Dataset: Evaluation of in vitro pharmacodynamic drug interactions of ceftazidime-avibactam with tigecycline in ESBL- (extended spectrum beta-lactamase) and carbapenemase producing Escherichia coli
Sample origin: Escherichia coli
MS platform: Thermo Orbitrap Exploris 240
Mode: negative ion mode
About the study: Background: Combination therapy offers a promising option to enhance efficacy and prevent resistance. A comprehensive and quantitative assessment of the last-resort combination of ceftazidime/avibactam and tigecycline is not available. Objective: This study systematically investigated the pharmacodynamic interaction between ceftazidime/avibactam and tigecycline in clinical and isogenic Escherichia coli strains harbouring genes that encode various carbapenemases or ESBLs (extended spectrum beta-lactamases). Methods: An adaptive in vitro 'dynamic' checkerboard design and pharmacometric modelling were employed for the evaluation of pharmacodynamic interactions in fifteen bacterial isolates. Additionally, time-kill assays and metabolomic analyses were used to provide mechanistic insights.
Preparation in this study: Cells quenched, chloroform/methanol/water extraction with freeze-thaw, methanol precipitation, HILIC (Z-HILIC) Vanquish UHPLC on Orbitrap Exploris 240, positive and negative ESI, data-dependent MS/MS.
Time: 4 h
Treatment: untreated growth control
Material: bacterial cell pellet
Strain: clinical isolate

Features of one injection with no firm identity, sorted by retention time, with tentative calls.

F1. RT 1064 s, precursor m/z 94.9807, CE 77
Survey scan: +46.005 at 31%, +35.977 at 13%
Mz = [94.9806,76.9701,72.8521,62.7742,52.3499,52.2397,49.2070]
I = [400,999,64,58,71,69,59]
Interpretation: Likely formula CH4O3S ([M-H]-, ion CH3O3S-). This scan alone may not settle the call. (p = 0.74).
Annotated peaks: m/z 76.9701 CHO2S-; m/z 94.9806 CH3O3S- precursor
Possible structures for CH4O3S [M-H]- (probability): Methanesulfonic acid, CS(=O)(=O)O 0.29; C=S(=O)(O)O 0.05; something else 0.66

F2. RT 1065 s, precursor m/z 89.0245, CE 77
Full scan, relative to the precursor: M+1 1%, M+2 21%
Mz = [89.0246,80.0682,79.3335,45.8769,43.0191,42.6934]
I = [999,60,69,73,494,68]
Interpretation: Composition C3H5O3-; not identified further. This scan alone may not settle the call. (p = 0.98).
Annotated peaks: m/z 43.0191 C2H3O-; m/z 89.0246 C3H5O3- precursor

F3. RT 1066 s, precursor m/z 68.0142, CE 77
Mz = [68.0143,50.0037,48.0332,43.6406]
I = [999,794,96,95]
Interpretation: Likely formula C3H3NO ([M-H]-, ion C3H2NO-). This scan alone may not settle the call. (p = 0.86).
Annotated peaks: m/z 50.0037 C3N-; m/z 68.0143 C3H2NO- precursor

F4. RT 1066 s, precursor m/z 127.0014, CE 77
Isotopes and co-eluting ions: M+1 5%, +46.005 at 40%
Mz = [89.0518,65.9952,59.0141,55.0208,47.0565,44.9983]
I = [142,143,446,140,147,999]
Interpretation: Reads as salt cluster ion (C3H4O4Na-). This scan alone may not settle the call. (p = 0.95)

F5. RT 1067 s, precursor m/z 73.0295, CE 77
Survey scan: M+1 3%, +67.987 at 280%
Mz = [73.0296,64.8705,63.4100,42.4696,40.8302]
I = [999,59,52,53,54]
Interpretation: Composition C3H5O2-; not identified further. This scan alone may not settle the call.

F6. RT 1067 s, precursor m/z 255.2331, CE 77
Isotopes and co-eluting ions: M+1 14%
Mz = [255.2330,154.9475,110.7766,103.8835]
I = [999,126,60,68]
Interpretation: Composition C16H31O2-; not identified further. This scan alone may not settle the call.

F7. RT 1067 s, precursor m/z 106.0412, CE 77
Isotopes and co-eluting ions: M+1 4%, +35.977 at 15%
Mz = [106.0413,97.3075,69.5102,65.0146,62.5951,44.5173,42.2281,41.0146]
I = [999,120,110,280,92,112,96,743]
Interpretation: Likely formula C5H5N3 ([M-H]-, ion C5H4N3-). (p = 0.89).
Annotated peaks: m/z 65.0146 C3HN2-; m/z 106.0413 C5H4N3- precursor
Possible structures for C5H5N3 [M-H]- (probability): 5-ethynyl-1H-imidazol-2-amine, C#Cc1cnc(N)[nH]1 0.10; CC(CC#N)=NC#N (in silico) 0.04; something else 0.86

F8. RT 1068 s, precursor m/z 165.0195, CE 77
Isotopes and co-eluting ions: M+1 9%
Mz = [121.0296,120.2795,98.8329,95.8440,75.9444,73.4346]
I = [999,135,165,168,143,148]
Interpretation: Likely formula C8H6O4 ([M-H]-, ion C8H5O4-). This scan alone may not settle the call. (p = 0.88).
Annotated peaks: m/z 121.0296 C7H5O2-

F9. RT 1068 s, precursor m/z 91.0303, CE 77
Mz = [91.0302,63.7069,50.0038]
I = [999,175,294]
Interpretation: Likely formula C5H4N2 ([M-H]-, ion C5H3N2-). This scan alone may not settle the call. (p = 0.91).
Annotated peaks: m/z 50.0038 C3N-; m/z 91.0302 C5H3N2- precursor
Possible structures for C5H4N2 [M-H]- (probability): Pyrrole-2-carbonitrile, N#Cc1ccc[nH]1 0.34; 1H-pyrrole-3-carbonitrile, N#Cc1cc[nH]c1 0.07; pent-2-enedinitrile, N#CC=CCC#N 0.03; something else 0.56

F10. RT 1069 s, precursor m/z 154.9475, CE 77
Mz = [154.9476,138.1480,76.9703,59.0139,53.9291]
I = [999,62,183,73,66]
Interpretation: Composition C2H3O4S2-; not identified further. This scan alone may not settle the call. (p = 0.91) The spectrum may be mixed.
Annotated peaks: m/z 59.0139 C2H3O2-; m/z 76.9703 CHO2S-; m/z 154.9476 C2H3O4S2- precursor

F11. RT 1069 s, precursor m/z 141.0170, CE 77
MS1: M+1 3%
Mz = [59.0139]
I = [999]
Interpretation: Ion formula probably C4H6NaO4-. This ion alone may not settle the call. (p = 0.83).
Annotated peaks: m/z 59.0139 C2H3O2-

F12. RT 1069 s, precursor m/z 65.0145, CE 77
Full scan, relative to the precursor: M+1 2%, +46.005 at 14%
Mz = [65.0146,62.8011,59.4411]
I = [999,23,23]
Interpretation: Composition C3HN2-; not identified further. This scan alone may not settle the call.

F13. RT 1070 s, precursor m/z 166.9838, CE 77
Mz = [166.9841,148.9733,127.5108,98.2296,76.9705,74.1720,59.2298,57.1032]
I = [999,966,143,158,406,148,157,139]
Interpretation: Reads as inorganic or metal-containing ion. (p = 0.80)

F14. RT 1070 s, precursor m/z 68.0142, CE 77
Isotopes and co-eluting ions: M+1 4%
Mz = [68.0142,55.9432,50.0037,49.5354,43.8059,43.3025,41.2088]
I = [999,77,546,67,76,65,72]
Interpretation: Likely formula C3H3NO ([M-H]-, ion C3H2NO-). (p = 0.90).
Annotated peaks: m/z 50.0037 C3N-; m/z 68.0142 C3H2NO- precursor

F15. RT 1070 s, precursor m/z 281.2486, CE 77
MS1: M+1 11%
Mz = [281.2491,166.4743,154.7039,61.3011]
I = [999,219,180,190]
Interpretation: Composition C18H33O2-; not identified further. This scan alone may not settle the call.
